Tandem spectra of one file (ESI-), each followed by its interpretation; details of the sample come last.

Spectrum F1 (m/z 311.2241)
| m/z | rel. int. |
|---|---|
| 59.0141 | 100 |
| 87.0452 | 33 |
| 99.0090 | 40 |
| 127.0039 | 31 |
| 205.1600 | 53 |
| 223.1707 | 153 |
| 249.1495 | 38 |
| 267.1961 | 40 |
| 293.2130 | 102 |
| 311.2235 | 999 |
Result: Tentatively the lipid FA 18:2;O2 (C18H32O4, [M-H]-). (p = 0.50) The spectrum may be mixed. Observed at 2.0 min. CE 28.
Peaks: 311.2235 = C18H31O4- precursor; 293.2130 = C18H29O3- loss of H2O; 267.1961 = C16H27O3- loss of C2H4O; 249.1495 = C15H21O3- loss of C3H10O; 223.1707 = C14H23O2- loss of C4H8O2; 205.1600 = C14H21O-; 127.0039 = C5H3O4-; 99.0090 = C4H3O3-; 87.0452 = C4H7O2-; 59.0141 = C2H3O2-

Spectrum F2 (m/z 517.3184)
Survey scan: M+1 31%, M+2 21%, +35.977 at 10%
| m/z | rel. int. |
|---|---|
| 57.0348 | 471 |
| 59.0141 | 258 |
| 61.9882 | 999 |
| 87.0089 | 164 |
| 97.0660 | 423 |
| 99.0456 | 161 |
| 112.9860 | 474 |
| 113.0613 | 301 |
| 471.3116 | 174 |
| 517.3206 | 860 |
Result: Mass differences fit CH2O2 to 471.3116. By mass alone: 113.0613 C6H9O2-, 99.0456 C5H7O2-, 97.0660 C6H9O-, 87.0089 C3H3O3-, 59.0141 C2H3O2-, 57.0348 C3H5O-. Observed at 2.0 min. CE 28.

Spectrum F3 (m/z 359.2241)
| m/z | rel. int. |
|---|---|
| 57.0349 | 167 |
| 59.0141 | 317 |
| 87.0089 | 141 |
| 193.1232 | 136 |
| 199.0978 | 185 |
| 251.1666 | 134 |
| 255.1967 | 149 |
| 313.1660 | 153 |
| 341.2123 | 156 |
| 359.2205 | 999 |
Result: Tentative formulas, best first: C22H31O4- (score 0.93, explains 86%). Assuming C22H31O4-: main product ions: 341.2123 C22H29O3-, 255.1967 C15H27O3-, 251.1666 C15H23O3-, 199.0978 C10H15O4-, 193.1232 C12H17O2-, 87.0089 C3H3O3-, 59.0141 C2H3O2-, 57.0349 C3H5O-. The spectrum may be mixed. Observed at 2.0 min. CE 28.

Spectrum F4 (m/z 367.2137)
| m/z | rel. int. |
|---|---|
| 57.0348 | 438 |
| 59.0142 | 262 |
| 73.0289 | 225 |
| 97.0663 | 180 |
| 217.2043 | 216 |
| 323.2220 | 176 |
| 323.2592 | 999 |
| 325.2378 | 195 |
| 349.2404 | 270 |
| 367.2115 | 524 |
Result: Best ion formula, uncertain: C20H31O6-. This scan alone may not settle the call. The spectrum may be mixed. Observed at 2.1 min. CE 28.

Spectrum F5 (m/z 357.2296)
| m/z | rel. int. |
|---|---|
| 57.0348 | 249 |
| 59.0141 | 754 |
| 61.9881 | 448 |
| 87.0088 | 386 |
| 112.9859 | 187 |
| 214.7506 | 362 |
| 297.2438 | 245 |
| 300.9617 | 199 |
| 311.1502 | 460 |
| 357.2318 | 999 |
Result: By mass alone: 87.0088 C3H3O3-, 59.0141 C2H3O2-, 57.0348 C3H5O-. The spectrum may be mixed. Observed at 2.1 min. CE 28.

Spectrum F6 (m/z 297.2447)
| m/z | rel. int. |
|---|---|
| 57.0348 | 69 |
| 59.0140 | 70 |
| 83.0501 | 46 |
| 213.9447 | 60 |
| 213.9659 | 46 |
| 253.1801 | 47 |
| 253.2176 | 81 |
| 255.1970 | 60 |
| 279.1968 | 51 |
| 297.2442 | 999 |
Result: Best ion formula, uncertain: C18H33O3-. The spectrum may be mixed. Observed at 2.1 min. CE 28.

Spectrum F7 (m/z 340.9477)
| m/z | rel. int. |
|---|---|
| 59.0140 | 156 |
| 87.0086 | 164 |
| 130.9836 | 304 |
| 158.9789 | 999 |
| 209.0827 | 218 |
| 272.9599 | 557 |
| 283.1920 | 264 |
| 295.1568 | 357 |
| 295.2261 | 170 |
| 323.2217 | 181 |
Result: By mass alone: 87.0086 C3H3O3-, 59.0140 C2H3O2-. The spectrum may be mixed. Observed at 2.1 min. CE 28.

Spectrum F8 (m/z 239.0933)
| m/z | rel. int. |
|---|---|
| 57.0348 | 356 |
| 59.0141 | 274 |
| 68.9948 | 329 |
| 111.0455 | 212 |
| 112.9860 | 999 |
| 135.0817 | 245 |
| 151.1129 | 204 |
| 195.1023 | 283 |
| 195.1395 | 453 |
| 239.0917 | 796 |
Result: The ion is C12H15O5-. This scan alone may not settle the call. The spectrum may be mixed. Observed at 2.1 min. CE 28.

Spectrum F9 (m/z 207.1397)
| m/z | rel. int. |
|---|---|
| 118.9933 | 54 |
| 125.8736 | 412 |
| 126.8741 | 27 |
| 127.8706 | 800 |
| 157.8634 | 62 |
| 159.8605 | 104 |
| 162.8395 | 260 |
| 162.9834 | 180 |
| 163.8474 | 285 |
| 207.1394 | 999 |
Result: Reads as inorganic or metal-containing ion. (p = 0.80) The spectrum may be mixed. Observed at 2.2 min. CE 28.

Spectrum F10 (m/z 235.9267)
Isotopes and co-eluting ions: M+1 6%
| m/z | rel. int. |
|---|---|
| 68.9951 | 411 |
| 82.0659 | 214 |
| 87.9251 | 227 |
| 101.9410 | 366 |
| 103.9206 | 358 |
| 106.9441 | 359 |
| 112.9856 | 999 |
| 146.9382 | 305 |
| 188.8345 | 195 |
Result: Reads as inorganic or metal-containing ion. (p = 0.80). Observed at 2.2 min. CE 28.

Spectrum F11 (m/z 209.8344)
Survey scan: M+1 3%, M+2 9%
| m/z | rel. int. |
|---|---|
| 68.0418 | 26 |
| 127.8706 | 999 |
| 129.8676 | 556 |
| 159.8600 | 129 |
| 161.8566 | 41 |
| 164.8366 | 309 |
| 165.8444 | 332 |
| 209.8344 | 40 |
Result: Reads as inorganic or metal-containing ion. (p = 0.80). Observed at 2.2 min. CE 28.

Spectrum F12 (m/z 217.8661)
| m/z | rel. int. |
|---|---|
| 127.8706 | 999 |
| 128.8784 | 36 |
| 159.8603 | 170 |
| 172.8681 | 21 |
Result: Reads as inorganic or metal-containing ion. (p = 0.80). Observed at 2.2 min. CE 28.

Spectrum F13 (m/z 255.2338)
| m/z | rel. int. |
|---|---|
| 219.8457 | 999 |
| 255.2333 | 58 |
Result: Best ion formula, uncertain: C16H31O2-. Some main peaks are unassigned, so the spectrum may be mixed. The spectrum may be mixed. Observed at 2.2 min. CE 28.

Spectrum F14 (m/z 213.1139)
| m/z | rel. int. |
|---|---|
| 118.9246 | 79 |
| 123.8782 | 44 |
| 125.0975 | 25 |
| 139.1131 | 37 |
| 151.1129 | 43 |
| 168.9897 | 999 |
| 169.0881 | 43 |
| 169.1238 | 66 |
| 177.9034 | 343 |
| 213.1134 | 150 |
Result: Best ion formula, uncertain: C11H17O4-. This spectrum alone may not be enough to confirm it. Some main peaks are unassigned, so the spectrum may be mixed. The spectrum may be mixed. Observed at 2.2 min. CE 28.

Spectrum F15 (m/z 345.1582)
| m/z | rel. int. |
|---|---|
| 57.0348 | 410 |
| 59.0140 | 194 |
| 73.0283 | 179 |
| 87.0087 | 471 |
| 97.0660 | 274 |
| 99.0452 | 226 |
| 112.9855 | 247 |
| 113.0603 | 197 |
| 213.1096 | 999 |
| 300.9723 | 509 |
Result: By mass alone: 99.0452 C5H7O2-, 97.0660 C6H9O-, 87.0087 C3H3O3-, 59.0140 C2H3O2-, 57.0348 C3H5O-. The spectrum may be mixed. Observed at 2.3 min. CE 28.

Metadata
Sample origin: Mus musculus
Mass spectrometer: Thermo Q Exactive HF hybrid Orbitrap
Preparation in this study: Liver homogenised in PBS, SPLASH internal standards, Bligh-Dyer extraction, resuspended in methanol:chloroform 9:1; Vanquish UHPLC with Q Exactive HF, data-dependent acquisition, positive and negative ESI.
Study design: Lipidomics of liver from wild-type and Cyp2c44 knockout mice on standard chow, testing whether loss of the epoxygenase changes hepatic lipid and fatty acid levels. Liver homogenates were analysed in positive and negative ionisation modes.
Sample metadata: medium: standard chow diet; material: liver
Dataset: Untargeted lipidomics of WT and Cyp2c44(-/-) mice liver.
